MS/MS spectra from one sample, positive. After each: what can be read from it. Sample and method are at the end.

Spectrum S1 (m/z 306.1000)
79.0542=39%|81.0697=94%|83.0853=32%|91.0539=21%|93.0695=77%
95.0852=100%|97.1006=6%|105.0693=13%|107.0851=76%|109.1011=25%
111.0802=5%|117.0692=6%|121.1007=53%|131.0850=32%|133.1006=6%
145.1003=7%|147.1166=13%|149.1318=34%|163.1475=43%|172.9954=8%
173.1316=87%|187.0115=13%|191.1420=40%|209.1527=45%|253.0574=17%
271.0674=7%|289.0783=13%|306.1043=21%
Small ions: 173.1316 C13H17+, 149.1318 C11H17+, 147.1166 C11H15+, 145.1003 C11H13+, 133.1006 C10H13+, 131.0850 C10H11+, 121.1007 C9H13+, 117.0692 C9H9+, 109.1011 C8H13+, 107.0851 C8H11+, 105.0693 C8H9+, 97.1006 C7H13+, 95.0852 C7H11+, 93.0695 C7H9+, 91.0539 C7H7+, 83.0853 C6H11+, 81.0697 C6H9+, 79.0542 C6H7+. Candidate ion formulas, none certain: C14H22Cl2NO2+ 0.15. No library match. Observed at 494 s.

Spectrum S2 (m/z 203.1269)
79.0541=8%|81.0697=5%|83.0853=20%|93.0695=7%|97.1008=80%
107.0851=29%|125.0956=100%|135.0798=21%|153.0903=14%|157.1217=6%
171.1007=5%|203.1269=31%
Tentatively COC(=O)CCCCCCCC(=O)O (C10H18O4, [M+H]+). Confidence 0.66. Observed at 422 s.
Candidates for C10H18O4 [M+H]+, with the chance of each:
- COC(=O)CCCCCCCC(=O)O (0.66)
- Sebacic acid, O=C(O)CCCCCCCCC(=O)O (0.09)
- not listed (0.25)
Annotated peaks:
- m/z 79.0541 C6H7+
- m/z 81.0697 C6H9+
- m/z 83.0853 C6H11+
- m/z 93.0695 C7H9+
- m/z 97.1008 C7H13+
- m/z 107.0851 C8H11+ (C2H8O4 lost)
- m/z 125.0956 C8H13O+ (C2H6O3 lost)
- m/z 135.0798 C9H11O+ (CH8O3 lost)
- m/z 153.0903 C9H13O2+ (CH6O2 lost)
- m/z 157.1217 C9H17O2+ (CH2O2 lost)
- m/z 171.1007 C9H15O3+ (CH4O lost)
- m/z 203.1269 C10H19O4+ (precursor)

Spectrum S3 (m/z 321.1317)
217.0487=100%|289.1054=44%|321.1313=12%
Best ion formula, uncertain: C17H21O6+. Confidence 0.83. Observed at 455 s.
Annotated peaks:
- m/z 217.0487 C12H9O4+
- m/z 289.1054 C16H17O5+ (CH4O lost)
- m/z 321.1313 C17H21O6+ (precursor)

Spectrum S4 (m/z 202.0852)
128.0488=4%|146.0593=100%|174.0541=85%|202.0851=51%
C12H12NO2+; most likely C12H11NO2 as [M+H]+. No structure assigned. Confidence 0.89. Observed at 453 s.
Candidates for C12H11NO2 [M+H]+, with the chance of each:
- ethyl isoquinoline-3-carboxylate, CCOC(=O)c1cc2ccccc2cn1 (0.10)
- not listed (0.90)
Annotated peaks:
- m/z 128.0488 C9H6N+ (C3H6O2 lost)
- m/z 146.0593 C9H8NO+ (C3H4O lost)
- m/z 174.0541 C10H8NO2+ (C2H4 lost)
- m/z 202.0851 C12H12NO2+ (precursor)

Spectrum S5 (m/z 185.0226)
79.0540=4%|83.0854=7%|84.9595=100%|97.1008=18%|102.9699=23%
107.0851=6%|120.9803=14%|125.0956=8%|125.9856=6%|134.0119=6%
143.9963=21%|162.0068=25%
Probably not a sample metabolite as such: calcium adduct ion, CaC5H9N2O3+. Confidence 0.93. Observed at 422 s.

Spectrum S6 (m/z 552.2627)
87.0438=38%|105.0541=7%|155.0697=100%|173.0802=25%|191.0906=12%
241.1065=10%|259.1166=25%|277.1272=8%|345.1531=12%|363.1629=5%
[M+NH4]+ of C24H38O13, probably CC(O)CC(=O)OC(C)CC(=O)OC(C)CC(=O)OC(C)CC(=O)OC(C)CC(=O)OC(C)CC(=O)O. Likely class: Carboxylic acids and derivatives. Confidence 0.76. Observed at 483 s.
Candidates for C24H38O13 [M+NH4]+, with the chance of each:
- CC(O)CC(=O)OC(C)CC(=O)OC(C)CC(=O)OC(C)CC(=O)OC(C)CC(=O)OC(C)CC(=O)O (0.76)
- not listed (0.24)
Annotated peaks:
- m/z 87.0438 C4H7O2+
- m/z 105.0541 C4H9O3+
- m/z 155.0697 C8H11O3+
- m/z 173.0802 C8H13O4+
- m/z 191.0906 C8H15O5+
- m/z 241.1065 C12H17O5+
- m/z 259.1166 C12H19O6+
- m/z 277.1272 C12H21O7+
- m/z 345.1531 C16H25O8+
- m/z 363.1629 C16H27O9+

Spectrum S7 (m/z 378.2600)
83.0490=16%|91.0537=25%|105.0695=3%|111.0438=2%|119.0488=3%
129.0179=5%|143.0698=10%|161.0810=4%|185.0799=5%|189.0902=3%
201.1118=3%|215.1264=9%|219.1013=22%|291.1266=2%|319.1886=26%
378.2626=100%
Small ions: 161.0810 C8H9N4+, 143.0698 C7H11O3+, 129.0179 C5H5O4+, 111.0438 C6H7O2+, 105.0695 C8H9+, 91.0537 C7H7+, 83.0490 C5H7O+. No confident formula. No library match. Observed at 477 s.

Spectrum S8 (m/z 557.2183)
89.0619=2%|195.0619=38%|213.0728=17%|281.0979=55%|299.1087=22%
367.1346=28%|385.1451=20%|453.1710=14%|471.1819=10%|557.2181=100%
[M+Na]+ of C24H38O13, probably CC(O)CC(=O)OC(C)CC(=O)OC(C)CC(=O)OC(C)CC(=O)OC(C)CC(=O)OC(C)CC(=O)O. Likely class: Carboxylic acids and derivatives. Confidence 0.79. Observed at 483 s.
Candidates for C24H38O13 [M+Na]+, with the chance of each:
- CC(O)CC(=O)OC(C)CC(=O)OC(C)CC(=O)OC(C)CC(=O)OC(C)CC(=O)OC(C)CC(=O)O (0.79)
- not listed (0.21)
Annotated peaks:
- m/z 195.0619 C8H12NaO4+
- m/z 213.0728 C8H14NaO5+
- m/z 281.0979 C12H18NaO6+
- m/z 299.1087 C12H20NaO7+
- m/z 367.1346 C16H24NaO8+
- m/z 385.1451 C16H26NaO9+
- m/z 453.1710 C20H30NaO10+
- m/z 471.1819 C20H32NaO11+ (C4H6O2 lost)
- m/z 557.2181 C24H38NaO13+ (precursor)

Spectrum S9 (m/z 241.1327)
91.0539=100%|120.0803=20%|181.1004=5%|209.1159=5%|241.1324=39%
Tentatively 1,3-Dibenzylurea, O=C(NCc1ccccc1)NCc1ccccc1 (C15H16N2O, [M+H]+). Likely class: Benzene and substituted derivatives. Confidence 0.52. Observed at 470 s.
Candidates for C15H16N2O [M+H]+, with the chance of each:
- 1,3-Dibenzylurea, O=C(NCc1ccccc1)NCc1ccccc1 (0.52)
- not listed (0.48)
Annotated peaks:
- m/z 91.0539 C7H7+
- m/z 120.0803 C8H10N+
- m/z 181.1004 C14H13+ (CH4N2O lost)
- m/z 241.1324 C15H17N2O+ (precursor)

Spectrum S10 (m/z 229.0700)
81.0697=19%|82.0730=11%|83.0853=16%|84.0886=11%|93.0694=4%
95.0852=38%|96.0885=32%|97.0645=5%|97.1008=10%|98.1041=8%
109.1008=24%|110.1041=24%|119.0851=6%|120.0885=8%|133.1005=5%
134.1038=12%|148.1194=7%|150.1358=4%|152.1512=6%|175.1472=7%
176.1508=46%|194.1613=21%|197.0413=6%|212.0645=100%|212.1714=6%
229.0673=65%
Small ions: 95.0852 C7H11+, 83.0853 C6H11+, 81.0697 C6H9+. No confident formula. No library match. Observed at 491 s.

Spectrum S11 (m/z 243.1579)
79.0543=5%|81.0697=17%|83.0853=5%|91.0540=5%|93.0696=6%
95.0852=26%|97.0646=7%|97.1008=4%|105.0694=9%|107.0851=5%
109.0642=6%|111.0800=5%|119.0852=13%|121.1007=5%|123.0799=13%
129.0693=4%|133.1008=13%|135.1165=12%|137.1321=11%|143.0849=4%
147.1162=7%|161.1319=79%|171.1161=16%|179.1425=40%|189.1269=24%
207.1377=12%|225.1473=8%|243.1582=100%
Tentatively the lipid FA 13:2;O2 (C13H22O4, [M+H]+). Confidence 0.51. Observed at 466 s.
Annotated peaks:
- m/z 79.0543 C6H7+
- m/z 81.0697 C6H9+
- m/z 83.0853 C6H11+
- m/z 91.0540 C7H7+
- m/z 93.0696 C7H9+
- m/z 95.0852 C7H11+
- m/z 97.0646 C6H9O+
- m/z 97.1008 C7H13+
- m/z 105.0694 C8H9+
- m/z 107.0851 C8H11+
- m/z 109.0642 C7H9O+
- m/z 111.0800 C7H11O+
- m/z 119.0852 C9H11+
- m/z 121.1007 C9H13+
- m/z 123.0799 C8H11O+
- m/z 129.0693 C10H9+
- m/z 133.1008 C10H13+
- m/z 135.1165 C10H15+
- m/z 137.1321 C10H17+
- m/z 143.0849 C11H11+
- m/z 147.1162 C11H15+ (C2H8O4 lost)
- m/z 161.1319 C12H17+ (CH6O4 lost)
- m/z 171.1161 C13H15+ (H8O4 lost)
- m/z 179.1425 C12H19O+ (CH2O2 + H2O lost)
- m/z 189.1269 C13H17O+ (3 H2O lost)
- m/z 207.1377 C13H19O2+ (2 H2O lost)
- m/z 225.1473 C13H21O3+ (H2O lost)
- m/z 243.1582 C13H23O4+ (precursor)

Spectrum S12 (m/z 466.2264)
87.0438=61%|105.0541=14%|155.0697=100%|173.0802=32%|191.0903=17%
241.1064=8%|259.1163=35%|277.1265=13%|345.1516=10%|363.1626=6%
[M+NH4]+ of C20H32O11, probably CC(O)CC(=O)OC(C)CC(=O)OC(C)CC(=O)OC(C)CC(=O)OC(C)CC(=O)O. Likely class: Carboxylic acids and derivatives. Confidence 0.74. Observed at 430 s.
Candidates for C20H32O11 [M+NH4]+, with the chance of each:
- CC(O)CC(=O)OC(C)CC(=O)OC(C)CC(=O)OC(C)CC(=O)OC(C)CC(=O)O (0.74)
- not listed (0.26)
Annotated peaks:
- m/z 87.0438 C4H7O2+
- m/z 105.0541 C4H9O3+
- m/z 155.0697 C8H11O3+
- m/z 173.0802 C8H13O4+
- m/z 191.0903 C8H15O5+
- m/z 241.1064 C12H17O5+
- m/z 259.1163 C12H19O6+
- m/z 277.1265 C12H21O7+
- m/z 363.1626 C16H27O9+

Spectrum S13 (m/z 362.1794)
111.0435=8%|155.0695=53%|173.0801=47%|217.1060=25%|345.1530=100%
Tentatively 1,4,11,14-tetraoxacycloicosane-5,10,15,20-tetrone, O=C1CCCCC(=O)OCCOC(=O)CCCCC(=O)OCCO1 (C16H24O8, [M+NH4]+). Likely class: Carboxylic acids and derivatives. Confidence 0.54. Observed at 450 s.
Candidates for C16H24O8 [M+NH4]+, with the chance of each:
- 1,4,11,14-tetraoxacycloicosane-5,10,15,20-tetrone, O=C1CCCCC(=O)OCCOC(=O)CCCCC(=O)OCCO1 (0.54)
- 1,6,11,16-tetraoxacycloicosane-2,5,12,15-tetrone, O=C1CCC(=O)OCCCCOC(=O)CCC(=O)OCCCCO1 (0.03)
- not listed (0.43)
Annotated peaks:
- m/z 111.0435 C6H7O2+
- m/z 155.0695 C8H11O3+
- m/z 173.0801 C8H13O4+
- m/z 217.1060 C10H17O5+
- m/z 345.1530 C16H25O8+ (NH3 lost)

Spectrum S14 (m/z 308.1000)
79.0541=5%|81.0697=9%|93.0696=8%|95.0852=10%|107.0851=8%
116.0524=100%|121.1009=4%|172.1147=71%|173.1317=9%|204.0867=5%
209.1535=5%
Small ions: 107.0851 C8H11+, 95.0852 C7H11+, 93.0696 C7H9+, 81.0697 C6H9+. No confident formula. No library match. Observed at 494 s.

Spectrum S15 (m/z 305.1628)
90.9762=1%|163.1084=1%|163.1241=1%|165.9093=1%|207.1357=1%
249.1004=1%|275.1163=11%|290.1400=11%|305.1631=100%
C20H21N2O+; most likely C20H20N2O as [M+H]+. No structure assigned. A better scan would help confirm this. Confidence 0.82. Observed at 440 s.
Candidates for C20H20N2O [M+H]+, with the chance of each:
- Cc1coc2c3ccc4c(c3c3[nH]cnc3c12)CCCC4(C)C (0.12)
- not listed (0.88)
Annotated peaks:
- m/z 249.1004 C16H13N2O+ (C4H8 lost)
- m/z 275.1163 C18H15N2O+ (C2H6 lost)
- m/z 290.1400 C19H18N2O+•
- m/z 305.1631 C20H21N2O+ (precursor)

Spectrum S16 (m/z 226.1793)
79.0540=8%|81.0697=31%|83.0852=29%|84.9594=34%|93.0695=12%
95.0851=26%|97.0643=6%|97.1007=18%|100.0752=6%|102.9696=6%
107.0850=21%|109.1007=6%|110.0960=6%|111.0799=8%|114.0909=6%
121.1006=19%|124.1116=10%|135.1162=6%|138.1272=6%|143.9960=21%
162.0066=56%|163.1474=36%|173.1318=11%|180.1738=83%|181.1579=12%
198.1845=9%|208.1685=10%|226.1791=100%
Best ion formula, uncertain: C13H24NO2+. Confidence 0.80. Observed at 439 s.
Annotated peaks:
- m/z 79.0540 C6H7+
- m/z 81.0697 C6H9+
- m/z 83.0852 C6H11+
- m/z 93.0695 C7H9+
- m/z 95.0851 C7H11+
- m/z 97.0643 C6H9O+
- m/z 97.1007 C7H13+
- m/z 100.0752 C5H10NO+
- m/z 107.0850 C8H11+
- m/z 109.1007 C8H13+
- m/z 110.0960 C7H12N+
- m/z 111.0799 C7H11O+
- m/z 114.0909 C6H12NO+
- m/z 121.1006 C9H13+
- m/z 124.1116 C8H14N+
- m/z 135.1162 C10H15+ (C3H9NO2 lost)
- m/z 138.1272 C9H16N+ (C4H8O2 lost)
- m/z 163.1474 C12H19+ (CH5NO2 lost)
- m/z 173.1318 C13H17+ (2 H2O + NH3 lost)
- m/z 180.1738 C12H22N+ (CH2O2 lost)
- m/z 181.1579 C12H21O+ (CH3NO lost)
- m/z 198.1845 C12H24NO+ (CO lost)
- m/z 208.1685 C13H22NO+ (H2O lost)
- m/z 226.1791 C13H24NO2+ (precursor)

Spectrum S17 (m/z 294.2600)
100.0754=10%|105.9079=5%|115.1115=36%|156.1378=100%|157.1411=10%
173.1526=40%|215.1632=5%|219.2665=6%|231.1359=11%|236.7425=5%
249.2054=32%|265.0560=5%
No confident formula. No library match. Observed at 479 s.

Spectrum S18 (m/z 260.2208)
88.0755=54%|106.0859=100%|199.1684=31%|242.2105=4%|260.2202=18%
[M+H]+ of C14H29NO3, probably N,N-bis(2-hydroxyethyl)decanamide, CCCCCCCCCC(=O)N(CCO)CCO. Likely class: Fatty Acyls. Confidence 0.77. Observed at 496 s.
Candidates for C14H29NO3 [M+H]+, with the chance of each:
- N,N-bis(2-hydroxyethyl)decanamide, CCCCCCCCCC(=O)N(CCO)CCO (0.77)
- not listed (0.23)
Annotated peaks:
- m/z 88.0755 C4H10NO+
- m/z 106.0859 C4H12NO2+ (piece *N(CCO)CCO)
- m/z 199.1684 C12H23O2+ (C2H7NO lost)
- m/z 242.2105 C14H28NO2+ (H2O lost)
- m/z 260.2202 C14H30NO3+ (precursor)

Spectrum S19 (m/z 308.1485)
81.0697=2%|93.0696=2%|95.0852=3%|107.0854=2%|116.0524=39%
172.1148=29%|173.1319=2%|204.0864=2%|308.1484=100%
Candidate ion formulas, none certain: C17H26NS2+ 0.85. Top candidate: [M+H]+ of C17H25NS2. If C17H26NS2+: main product ions: 204.0864 C9H18NS2+, 173.1319 C13H17+, 172.1148 C9H18NS+, 116.0524 C5H10NS+, 107.0854 C8H11+, 95.0852 C7H11+, 93.0696 C7H9+, 81.0697 C6H9+. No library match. Observed at 498 s.

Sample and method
Instrument: Q Exactive
Sample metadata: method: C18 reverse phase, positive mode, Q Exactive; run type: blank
Project: Soil DOM
